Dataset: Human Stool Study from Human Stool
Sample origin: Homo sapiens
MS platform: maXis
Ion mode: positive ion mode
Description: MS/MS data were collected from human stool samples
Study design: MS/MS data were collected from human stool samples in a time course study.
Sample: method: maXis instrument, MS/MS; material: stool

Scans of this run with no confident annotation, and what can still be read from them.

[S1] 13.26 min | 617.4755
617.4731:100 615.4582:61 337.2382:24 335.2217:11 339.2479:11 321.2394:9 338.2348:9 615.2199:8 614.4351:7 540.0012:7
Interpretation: Tentative composition C36H66NaO6+. This scan alone may not settle the call.

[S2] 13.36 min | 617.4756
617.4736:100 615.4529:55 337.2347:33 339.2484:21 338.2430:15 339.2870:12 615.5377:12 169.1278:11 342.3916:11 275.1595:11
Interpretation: Tentative composition C36H66NaO6+. This scan alone may not settle the call.

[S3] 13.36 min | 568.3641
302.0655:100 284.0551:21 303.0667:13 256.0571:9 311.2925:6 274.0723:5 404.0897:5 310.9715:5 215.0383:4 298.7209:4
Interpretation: Formula candidates: C27H55NO9P+ (85% of fragment height).

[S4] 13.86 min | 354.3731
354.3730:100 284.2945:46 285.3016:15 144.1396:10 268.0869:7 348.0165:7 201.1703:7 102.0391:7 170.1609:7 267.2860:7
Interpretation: Tentative composition C23H48NO+.

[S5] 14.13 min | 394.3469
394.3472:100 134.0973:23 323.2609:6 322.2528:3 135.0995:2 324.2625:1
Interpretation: Likely DODPA, CC(C)(C)CC(C)(C)c1ccc(Nc2ccc(C(C)(C)CC(C)(C)C)cc2)cc1 (C28H43N, [M+H]+). (p = 0.71).
Candidates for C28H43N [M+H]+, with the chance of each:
DODPA, CC(C)(C)CC(C)(C)c1ccc(Nc2ccc(C(C)(C)CC(C)(C)C)cc2)cc1: 0.71
CCCCCC(C)(C)c1ccc(Nc2ccc(C(C)(C)CCCCC)cc2)cc1: 0.12
CCC(C)(C)C(C)(C)c1ccc(Nc2ccc(C(C)(C)C(C)(C)CC)cc2)cc1: 0.04
something else: 0.13
Annotated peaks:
m/z 134.0973 C9H12N+
m/z 322.2528 C23H32N+ from *C(C)(C)c1ccc(Nc2ccc(C(C)(C)CC(C)(C)C)cc2)cc1
m/z 394.3472 precursor

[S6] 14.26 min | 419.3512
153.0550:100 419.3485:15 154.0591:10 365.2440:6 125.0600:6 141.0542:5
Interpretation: Ion C27H47O3+, likely [M+H]+ of C27H46O3; structure open. This scan alone may not settle the call. (p = 0.71).
Annotated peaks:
m/z 125.0600 C7H9O2+
m/z 141.0542 C7H9O3+
m/z 153.0550 C8H9O3+
m/z 419.3485 precursor

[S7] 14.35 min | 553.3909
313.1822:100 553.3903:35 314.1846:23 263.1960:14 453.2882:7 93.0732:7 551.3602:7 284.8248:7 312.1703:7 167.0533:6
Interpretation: Tentative composition C35H53O5+. This scan alone may not settle the call. (p = 0.77).
Candidates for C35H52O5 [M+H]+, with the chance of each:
8-Hydroxyhyperforin 8,1-hemiacetal, CC(C)=CCCC1(C)C(CC=C(C)C)CC2(CC=C(C)C)C(=O)C3(CC=C(C)C)OC2(O)C1(C(=O)C(C)C)C3=O: 0.10
something else: 0.90
Annotated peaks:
m/z 313.1822 C20H25O3+
m/z 553.3903 precursor

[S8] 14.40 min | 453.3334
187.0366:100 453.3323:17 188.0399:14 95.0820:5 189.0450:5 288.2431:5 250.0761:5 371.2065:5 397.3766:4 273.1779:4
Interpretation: Tentative composition C30H45O3+. This scan alone may not settle the call. Much of the strong signal is not assigned to this ion.

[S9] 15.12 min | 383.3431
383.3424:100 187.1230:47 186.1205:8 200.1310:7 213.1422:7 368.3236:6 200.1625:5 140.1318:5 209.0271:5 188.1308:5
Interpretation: Tentative composition C26H43N2+. This scan alone may not settle the call. (p = 0.81).
Annotated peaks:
m/z 187.1230 C12H15N2+ loss of C14H28
m/z 383.3424 precursor

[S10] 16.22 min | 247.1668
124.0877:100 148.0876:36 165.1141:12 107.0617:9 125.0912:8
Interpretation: Tentative composition C12H19N6+. (p = 0.74).
Annotated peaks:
m/z 107.0617 C6H7N2+ loss of C6H12N4
m/z 124.0877 C6H10N3+ loss of C6H9N3
m/z 148.0876 C8H10N3+ loss of C4H9N3
m/z 165.1141 C8H13N4+ loss of C4H6N2

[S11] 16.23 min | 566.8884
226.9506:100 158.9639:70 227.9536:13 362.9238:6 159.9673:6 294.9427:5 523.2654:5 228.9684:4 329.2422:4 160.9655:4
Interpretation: Reads as salt cluster ion (C8O8F12Na5+). (p = 0.86)

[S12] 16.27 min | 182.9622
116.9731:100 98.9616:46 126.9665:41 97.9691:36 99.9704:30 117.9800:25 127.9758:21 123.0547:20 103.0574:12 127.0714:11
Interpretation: Reads as inorganic or metal-containing ion. (p = 0.80)

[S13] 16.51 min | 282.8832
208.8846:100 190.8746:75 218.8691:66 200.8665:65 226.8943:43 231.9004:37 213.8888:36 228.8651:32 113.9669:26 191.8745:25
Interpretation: Reads as inorganic or metal-containing ion. (p = 0.80)

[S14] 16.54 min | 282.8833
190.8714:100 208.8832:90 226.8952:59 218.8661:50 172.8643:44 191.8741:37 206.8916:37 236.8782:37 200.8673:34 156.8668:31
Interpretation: Reads as inorganic or metal-containing ion. (p = 0.80)

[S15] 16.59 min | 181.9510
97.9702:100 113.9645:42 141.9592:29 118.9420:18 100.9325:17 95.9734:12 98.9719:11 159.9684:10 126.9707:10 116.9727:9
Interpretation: Reads as inorganic or metal-containing ion. (p = 0.80)
